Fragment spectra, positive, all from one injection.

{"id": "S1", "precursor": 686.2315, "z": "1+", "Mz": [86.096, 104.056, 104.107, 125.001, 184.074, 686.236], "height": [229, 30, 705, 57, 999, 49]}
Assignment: By mass alone: 104.107 C5H14NO+, 86.096 C5H12N+. Possible markers: 104.107 (choline). No confident formula. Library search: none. RT = 9.6 min

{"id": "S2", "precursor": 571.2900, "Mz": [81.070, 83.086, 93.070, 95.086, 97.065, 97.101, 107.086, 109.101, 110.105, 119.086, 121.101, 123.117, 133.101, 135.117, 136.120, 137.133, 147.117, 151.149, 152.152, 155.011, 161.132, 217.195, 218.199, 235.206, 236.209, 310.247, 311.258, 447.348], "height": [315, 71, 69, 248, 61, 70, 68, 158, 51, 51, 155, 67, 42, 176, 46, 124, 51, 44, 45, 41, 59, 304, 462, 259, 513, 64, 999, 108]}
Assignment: Ion C25H48O12P+, likely [M+H]+ of C25H47O12P; structure open. A better scan would help confirm this. RT = 9.6 min

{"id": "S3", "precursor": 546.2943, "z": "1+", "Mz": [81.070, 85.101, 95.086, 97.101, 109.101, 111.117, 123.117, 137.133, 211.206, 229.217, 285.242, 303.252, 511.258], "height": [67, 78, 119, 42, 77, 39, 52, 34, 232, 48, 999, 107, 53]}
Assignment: Tentatively the lipid SQMG 14:0 (C23H44O11S, [M+NH4]+). RT = 9.6 min

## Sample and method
Organism: Pseudo-nitzschia multiseries
Mass spectrometer: Q-Exactive
Material: culture dissolved organic matter
Extract: unfiltered
Title: Pseudonitzschia Metabolomes
Keywords: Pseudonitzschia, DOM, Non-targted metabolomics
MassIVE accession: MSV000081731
